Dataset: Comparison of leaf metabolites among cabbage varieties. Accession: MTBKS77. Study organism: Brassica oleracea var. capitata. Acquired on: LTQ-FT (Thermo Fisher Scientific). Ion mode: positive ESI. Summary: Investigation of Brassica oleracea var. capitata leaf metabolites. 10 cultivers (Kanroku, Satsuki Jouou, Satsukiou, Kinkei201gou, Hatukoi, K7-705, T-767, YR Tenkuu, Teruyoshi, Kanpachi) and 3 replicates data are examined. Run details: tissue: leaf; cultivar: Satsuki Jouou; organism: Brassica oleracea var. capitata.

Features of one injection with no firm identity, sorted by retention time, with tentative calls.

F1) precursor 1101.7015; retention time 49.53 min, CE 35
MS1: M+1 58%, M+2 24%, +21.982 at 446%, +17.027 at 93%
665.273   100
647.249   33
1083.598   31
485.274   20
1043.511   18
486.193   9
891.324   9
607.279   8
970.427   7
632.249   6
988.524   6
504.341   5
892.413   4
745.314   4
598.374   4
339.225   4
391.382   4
Tentatively Aureobasidin A, CCC(C)C1NC(=O)C2CCCN2C(=O)C(Cc2ccccc2)N(C)C(=O)C(Cc2ccccc2)NC(=O)C(C(C)C)N(C)C(=O)C(C(C)CC)OC(=O)C(C(C)(C)O)N(C)C(=O)C(CC(C)C)NC(=O)C(C(C)C)N(C)C1=O or a related isomer (C60H92N8O11, [M+H]+). This scan alone may not settle the call.
Possible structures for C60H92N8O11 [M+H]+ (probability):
Aureobasidin A, CCC(C)C1NC(=O)C2CCCN2C(=O)C(Cc2ccccc2)N(C)C(=O)C(Cc2ccccc2)NC(=O)C(C(C)C)N(C)C(=O)C(C(C)CC)OC(=O)C(C(C)(C)O)N(C)C(=O)C(CC(C)C)NC(=O)C(C(C)C)N(C)C1=O 52%
CCC(C)C1OC(=O)C(C(C)(C)O)N(C)C(=O)C(CC(C)C)NC(=O)C(C(C)C)N(C)C(=O)C(CC(C)C)NC(=O)C2CCCN2C(=O)C(Cc2ccccc2)N(C)C(=O)C(Cc2ccccc2)NC(=O)C(C(C)C)N(C)C1=O 4%
other 44%

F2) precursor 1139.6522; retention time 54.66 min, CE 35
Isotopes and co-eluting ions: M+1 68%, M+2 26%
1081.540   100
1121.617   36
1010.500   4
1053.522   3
Ion formula probably C60H92KN8O11+. Another ion of the same compound would help confirm this. Much of the strong signal is not assigned to this ion.

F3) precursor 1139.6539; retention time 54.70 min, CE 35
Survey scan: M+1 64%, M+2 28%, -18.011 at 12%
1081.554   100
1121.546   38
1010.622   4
Ion formula probably C60H92KN8O11+. Another ion of the same compound would help confirm this. Much of the strong signal is not assigned to this ion.

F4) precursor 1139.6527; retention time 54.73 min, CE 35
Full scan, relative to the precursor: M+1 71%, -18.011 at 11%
1081.573   100 = C56H82KN8O11+ (C4H10 lost)
1121.606   38
1010.518   4
1053.589   4
Tentatively Aureobasidin A, CCC(C)C1NC(=O)C2CCCN2C(=O)C(Cc2ccccc2)N(C)C(=O)C(Cc2ccccc2)NC(=O)C(C(C)C)N(C)C(=O)C(C(C)CC)OC(=O)C(C(C)(C)O)N(C)C(=O)C(CC(C)C)NC(=O)C(C(C)C)N(C)C1=O or a related isomer (C60H92N8O11, [M+K]+). Another ion of the same compound would help confirm this.

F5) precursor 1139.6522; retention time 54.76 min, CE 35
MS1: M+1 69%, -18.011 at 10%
1081.593   100 = C58H86KN6O11+ (C2H6N2 lost)
1121.608   38
1010.534   3
1111.784   3
Tentatively Aureobasidin A, CCC(C)C1NC(=O)C2CCCN2C(=O)C(Cc2ccccc2)N(C)C(=O)C(Cc2ccccc2)NC(=O)C(C(C)C)N(C)C(=O)C(C(C)CC)OC(=O)C(C(C)(C)O)N(C)C(=O)C(CC(C)C)NC(=O)C(C(C)C)N(C)C1=O or a related isomer (C60H92N8O11, [M+K]+). Another ion of the same compound would help confirm this.

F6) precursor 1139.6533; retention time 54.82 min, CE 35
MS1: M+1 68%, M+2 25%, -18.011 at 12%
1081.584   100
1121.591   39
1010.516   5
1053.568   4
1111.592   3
Tentatively Aureobasidin A, CCC(C)C1NC(=O)C2CCCN2C(=O)C(Cc2ccccc2)N(C)C(=O)C(Cc2ccccc2)NC(=O)C(C(C)C)N(C)C(=O)C(C(C)CC)OC(=O)C(C(C)(C)O)N(C)C(=O)C(CC(C)C)NC(=O)C(C(C)C)N(C)C1=O or a related isomer (C60H92N8O11, [M+K]+). Another ion of the same compound would help confirm this.

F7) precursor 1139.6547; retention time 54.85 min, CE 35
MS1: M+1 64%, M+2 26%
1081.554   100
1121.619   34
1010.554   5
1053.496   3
Ion formula probably C60H92KN8O11+. Another ion of the same compound would help confirm this. Much of the strong signal is not assigned to this ion.

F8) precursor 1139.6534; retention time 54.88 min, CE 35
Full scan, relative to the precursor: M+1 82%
1081.575   100 = C56H82KN8O11+ (C4H10 lost)
1121.551   39
1010.447   5
Tentatively Aureobasidin A, CCC(C)C1NC(=O)C2CCCN2C(=O)C(Cc2ccccc2)N(C)C(=O)C(Cc2ccccc2)NC(=O)C(C(C)C)N(C)C(=O)C(C(C)CC)OC(=O)C(C(C)(C)O)N(C)C(=O)C(CC(C)C)NC(=O)C(C(C)C)N(C)C1=O or a related isomer (C60H92N8O11, [M+K]+). Another ion of the same compound would help confirm this.
